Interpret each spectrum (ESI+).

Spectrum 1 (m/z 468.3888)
89.060 / 1.00
90.978 / 0.22
129.979 / 0.09
129.989 / 0.56
133.086 / 0.55
177.113 / 0.13
239.149 / 0.96 C10H23O6+
240.156 / 0.15
265.963 / 0.31
283.178 / 0.08 C12H27O7+
-> [M+NH4]+ of C24H50O7; a weak lead is Hexaethylene glycol monododecyl ether, CCCCCCCCCCCCOCCOCCOCCOCCOCCOCCO or something close to it. Confidence 0.51. Observed at 700 s.
Structure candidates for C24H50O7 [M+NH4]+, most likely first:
8% OCCCCCCCCCCCCCCOCCOCCOCCOCCOCCO (in silico)
6% CCCCCCCCCCCCC(O)COCCOCCOCCOCCOCCO
4% Hexaethylene glycol monododecyl ether, CCCCCCCCCCCCOCCOCCOCCOCCOCCOCCO
82% not listed

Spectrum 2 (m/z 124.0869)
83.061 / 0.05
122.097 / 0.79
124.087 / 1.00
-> Ion formula probably C6H10N3+. Observed at 701 s.

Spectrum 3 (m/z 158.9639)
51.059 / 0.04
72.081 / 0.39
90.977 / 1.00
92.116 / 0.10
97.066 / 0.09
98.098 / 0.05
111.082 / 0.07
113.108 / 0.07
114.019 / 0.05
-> No formula scored well. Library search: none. Observed at 701 s.

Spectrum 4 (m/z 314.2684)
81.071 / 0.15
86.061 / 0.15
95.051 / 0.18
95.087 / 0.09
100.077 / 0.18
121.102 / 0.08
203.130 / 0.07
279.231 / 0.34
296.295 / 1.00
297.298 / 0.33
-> Ion formula C18H36NO3+; adduct and structure open. A better scan would help confirm this. Observed at 701 s.

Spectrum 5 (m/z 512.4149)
71.015 / 0.03
89.060 / 1.00 C4H9O2+
90.065 / 0.04
92.115 / 0.09
92.120 / 0.04
133.086 / 0.45 C6H13O3+
177.115 / 0.07
283.175 / 0.69 C12H27O7+
284.183 / 0.05
-> C26H58NO8+; most likely C26H54O8 as [M+NH4]+. No structure assigned. Confidence 0.82. Observed at 702 s.
Structure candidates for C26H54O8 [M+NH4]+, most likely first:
5% CCCCCCCCCCCCC(O)COCCOCCOCCOCCOCCOCCO
5% Dodecylheptaglycol, CCCCCCCCCCCCOCCOCCOCCOCCOCCOCCOCCO
90% not listed

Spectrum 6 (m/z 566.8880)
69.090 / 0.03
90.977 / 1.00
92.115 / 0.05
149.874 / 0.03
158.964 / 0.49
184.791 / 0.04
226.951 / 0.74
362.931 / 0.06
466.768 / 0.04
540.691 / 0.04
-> Reads as inorganic or metal-containing ion. Confidence 0.80. Observed at 702 s.

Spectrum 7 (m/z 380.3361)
59.050 / 0.09 C3H7O+
69.071 / 0.19 C5H9+
89.060 / 1.00
97.102 / 0.07 C7H13+
111.118 / 0.06 C8H15+
133.087 / 0.12
151.097 / 0.84 C6H15O4+
195.125 / 0.25
202.821 / 0.06
380.335 / 0.19 C20H46NO5+ precursor
-> [M+NH4]+ of C20H42O5; a weak lead is 3,6,9,12-Tetraoxatetracosan-1-ol, CCCCCCCCCCCCOCCOCCOCCOCCO or something close to it. A better scan would help confirm this. Confidence 0.53. Observed at 702 s.
Structure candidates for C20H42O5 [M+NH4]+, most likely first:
53% 3,6,9,12-Tetraoxatetracosan-1-ol, CCCCCCCCCCCCOCCOCCOCCOCCO
3% 1-[2-[2-[2-(2-hexoxyethoxy)ethoxy]ethoxy]ethoxy]hexane, CCCCCCOCCOCCOCCOCCOCCCCCC
44% not listed

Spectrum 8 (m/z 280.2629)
55.056 / 0.17 C4H7+
57.071 / 0.34 C4H9+
67.056 / 0.21 C5H7+
69.071 / 0.30 C5H9+
81.071 / 0.47 C6H9+
83.087 / 0.28 C6H11+
95.051 / 0.16 C6H7O+
95.086 / 0.55 C7H11+
109.102 / 0.29 C8H13+
149.023 / 1.00
-> Ion formula C18H34NO+; adduct and structure open. Confidence 0.96. Observed at 702 s.

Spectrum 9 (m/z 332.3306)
58.066 / 0.36 C3H8N+
62.983 / 0.14
81.071 / 0.06 C6H9+
90.978 / 0.12
91.055 / 0.93 C7H7+
92.059 / 0.09
98.986 / 0.15
129.989 / 0.52
240.269 / 0.32 C16H34N+
332.331 / 1.00 C23H42N+ precursor
-> [M]+ of C23H42N; a weak lead is Benzyl-dimethyl-tetradecylammonium, CCCCCCCCCCCCCC[N+](C)(C)Cc1ccccc1 or something close to it. Likely class: Benzene and substituted derivatives. A better scan would help confirm this. Confidence 0.51. Observed at 704 s.
Structure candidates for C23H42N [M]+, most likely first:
51% Benzyl-dimethyl-tetradecylammonium, CCCCCCCCCCCCCC[N+](C)(C)Cc1ccccc1
49% not listed

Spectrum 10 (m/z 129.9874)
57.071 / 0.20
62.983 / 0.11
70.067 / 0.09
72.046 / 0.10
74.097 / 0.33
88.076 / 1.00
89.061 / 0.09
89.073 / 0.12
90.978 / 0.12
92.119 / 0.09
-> No formula scored well. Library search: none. Observed at 704 s.

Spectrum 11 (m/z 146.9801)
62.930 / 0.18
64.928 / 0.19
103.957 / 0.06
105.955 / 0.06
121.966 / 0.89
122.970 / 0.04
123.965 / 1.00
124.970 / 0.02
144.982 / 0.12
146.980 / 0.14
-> Reads as inorganic or metal-containing ion. Confidence 0.80. Observed at 705 s.

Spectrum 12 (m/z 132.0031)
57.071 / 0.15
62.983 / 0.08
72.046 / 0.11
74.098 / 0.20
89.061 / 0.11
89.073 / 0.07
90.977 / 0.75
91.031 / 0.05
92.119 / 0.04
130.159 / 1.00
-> No formula scored well. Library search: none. Observed at 705 s.

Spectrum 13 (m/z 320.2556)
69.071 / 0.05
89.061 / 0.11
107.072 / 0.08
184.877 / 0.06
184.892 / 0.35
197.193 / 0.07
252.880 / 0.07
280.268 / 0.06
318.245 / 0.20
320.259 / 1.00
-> Ion formula probably C20H34NO2+. Observed at 705 s.

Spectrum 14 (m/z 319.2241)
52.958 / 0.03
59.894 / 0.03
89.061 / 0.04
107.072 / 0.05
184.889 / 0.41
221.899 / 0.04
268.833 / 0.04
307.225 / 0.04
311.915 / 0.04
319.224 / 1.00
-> Ion formula C18H32NaO3+; adduct and structure open. This ion alone may not settle the call. Observed at 705 s.

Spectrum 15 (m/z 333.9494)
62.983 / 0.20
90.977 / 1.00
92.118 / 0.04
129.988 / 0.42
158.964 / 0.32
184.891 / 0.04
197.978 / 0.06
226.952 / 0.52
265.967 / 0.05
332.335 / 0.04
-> Reads as inorganic or metal-containing ion. Confidence 0.80. Observed at 706 s.

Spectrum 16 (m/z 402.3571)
62.983 / 0.05
90.977 / 0.21
129.988 / 0.15
158.966 / 0.07
226.951 / 0.07
265.963 / 0.05
283.234 / 0.05
283.263 / 1.00 C18H35O2+
284.267 / 0.24
402.358 / 0.38 C23H48NO4+ precursor
-> Ion formula probably C23H48NO4+. Confidence 0.60. Observed at 706 s.
Structure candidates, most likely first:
37% 2-hexadecanoyloxyethyl-bis(2-hydroxyethyl)-methylazanium, CCCCCCCCCCCCCCCC(=O)OCC[N+](C)(CCO)CCO as [M]+
4% 2-(2-prop-2-enoxyethoxy)ethyl hexadecanoate, C=CCOCCOCCOC(=O)CCCCCCCCCCCCCCC as [M+NH4]+
59% not listed

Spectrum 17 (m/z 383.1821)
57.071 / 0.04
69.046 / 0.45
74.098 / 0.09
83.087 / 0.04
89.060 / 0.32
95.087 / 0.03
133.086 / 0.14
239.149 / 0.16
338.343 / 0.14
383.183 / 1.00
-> Small ions: 95.087 C7H11+, 89.060 C4H9O2+, 83.087 C6H11+, 74.098 C4H12N+, 69.046 C3H5N2+, 57.071 C4H9+. Often a marker: 89.060 (polyethylene glycol unit); isomers are possible. Candidate ion formulas, none certain: C18H27N2O7+ (score 0.15, explains 76%). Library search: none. Observed at 706 s.

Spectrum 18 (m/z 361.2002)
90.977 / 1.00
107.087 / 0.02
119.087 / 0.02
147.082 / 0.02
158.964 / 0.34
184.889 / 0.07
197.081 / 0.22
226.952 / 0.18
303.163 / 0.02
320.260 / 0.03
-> Ion formula probably C21H29O5+. The call may need more than this one scan. Much of the strong signal is not assigned to this ion. Observed at 707 s.

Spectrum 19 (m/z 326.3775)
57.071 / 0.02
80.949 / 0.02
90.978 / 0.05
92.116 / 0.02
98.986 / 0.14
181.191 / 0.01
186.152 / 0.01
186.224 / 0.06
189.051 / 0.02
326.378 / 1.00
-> Ion formula probably C22H48N+. Observed at 707 s.

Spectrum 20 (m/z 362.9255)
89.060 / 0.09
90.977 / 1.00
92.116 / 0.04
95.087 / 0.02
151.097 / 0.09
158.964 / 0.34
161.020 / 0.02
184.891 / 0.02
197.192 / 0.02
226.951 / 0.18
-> Probably not a sample metabolite as such: salt cluster ion, C5H5O10Na6+. Confidence 0.94. Observed at 708 s.

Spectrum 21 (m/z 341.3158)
57.071 / 0.42 C4H9+
95.087 / 0.12 C7H11+
109.103 / 0.15 C8H13+
127.112 / 0.43 C8H15O+
135.118 / 0.13 C10H15+
169.125 / 0.17
279.232 / 0.54
280.239 / 0.13
296.259 / 1.00 C18H34NO2+
297.262 / 0.25
-> Ion formula probably C20H41N2O2+. Confidence 0.69. Observed at 708 s.

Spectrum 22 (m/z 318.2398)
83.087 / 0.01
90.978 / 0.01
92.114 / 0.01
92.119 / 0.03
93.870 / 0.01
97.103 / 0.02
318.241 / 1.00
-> Ion formula probably C18H33NNaO2+. This ion alone may not settle the call. Observed at 709 s.

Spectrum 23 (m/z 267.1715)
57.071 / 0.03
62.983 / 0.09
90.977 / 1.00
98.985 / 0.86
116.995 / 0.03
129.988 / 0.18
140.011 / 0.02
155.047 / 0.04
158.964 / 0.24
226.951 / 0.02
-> Ion formula C12H28O4P+; adduct and structure open. Much of the strong signal is not assigned to this ion. Observed at 710 s.

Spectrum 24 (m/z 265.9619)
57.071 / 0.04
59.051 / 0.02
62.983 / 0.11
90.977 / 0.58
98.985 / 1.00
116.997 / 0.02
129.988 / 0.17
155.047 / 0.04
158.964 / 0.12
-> Reads as inorganic or metal-containing ion. Confidence 0.80. Observed at 710 s.

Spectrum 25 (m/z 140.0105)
56.050 / 0.23
70.067 / 0.11
92.116 / 0.07
95.087 / 0.03
98.098 / 0.05
98.985 / 1.00 H4O4P+
100.114 / 0.04
111.093 / 0.04
138.104 / 0.28
138.128 / 0.19
-> Ion formula probably C2H7NO4P+. Confidence 0.55. Observed at 710 s.

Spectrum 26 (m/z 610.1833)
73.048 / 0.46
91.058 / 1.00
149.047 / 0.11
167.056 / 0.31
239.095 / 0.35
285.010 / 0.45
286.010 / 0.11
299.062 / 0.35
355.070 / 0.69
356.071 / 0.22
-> Reads as siloxane background ion. Confidence 0.95. Observed at 711 s.

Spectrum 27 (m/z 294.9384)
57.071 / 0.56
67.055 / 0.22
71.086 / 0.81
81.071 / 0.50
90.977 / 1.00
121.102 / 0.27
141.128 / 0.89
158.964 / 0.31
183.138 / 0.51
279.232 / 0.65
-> Reads as inorganic or metal-containing ion. A better scan would help confirm this. Confidence 0.78. Observed at 711 s.

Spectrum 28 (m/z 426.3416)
57.071 / 0.13 C4H9+
71.086 / 0.37 C5H11+
85.103 / 0.17 C6H13+
89.060 / 1.00 C4H9O2+
133.088 / 0.38 C6H13O3+
177.113 / 0.11 C8H17O4+
195.126 / 0.19
283.180 / 0.19
357.154 / 0.06
409.325 / 0.32
-> [M+NH4]+ of C21H44O7; a weak lead is CCCCCCCCCOCCOCCOCCOCCOCCOCCO or something close to it. Likely class: Organooxygen compounds. Confidence 0.51. Observed at 711 s.
Structure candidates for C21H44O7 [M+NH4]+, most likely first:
37% CCCCCCCCCOCCOCCOCCOCCOCCOCCO
4% CC(C)CCCCCCOCCOCCOCCOCCOCCOCCO (in silico)
59% not listed

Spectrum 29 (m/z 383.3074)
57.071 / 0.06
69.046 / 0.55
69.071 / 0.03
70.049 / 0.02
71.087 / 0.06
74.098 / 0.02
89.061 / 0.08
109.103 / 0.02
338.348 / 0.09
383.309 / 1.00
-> Small ions: 89.061 C4H9O2+, 71.087 C5H11+, 69.071 C5H9+, 69.046 C3H5N2+, 57.071 C4H9+. Candidate ion formulas, none certain: C25H39N2O+ (score 0.32, explains 55%). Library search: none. Observed at 711 s.

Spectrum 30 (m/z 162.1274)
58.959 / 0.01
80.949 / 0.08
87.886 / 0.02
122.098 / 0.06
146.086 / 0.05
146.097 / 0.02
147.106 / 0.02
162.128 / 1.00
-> Small ions: 146.097 C10H12N+, 122.098 C8H12N+. No formula scored well. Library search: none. Observed at 712 s.

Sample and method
Species named by the depositors: Law enforcement seizures, Powder
Extract: methanol
Material: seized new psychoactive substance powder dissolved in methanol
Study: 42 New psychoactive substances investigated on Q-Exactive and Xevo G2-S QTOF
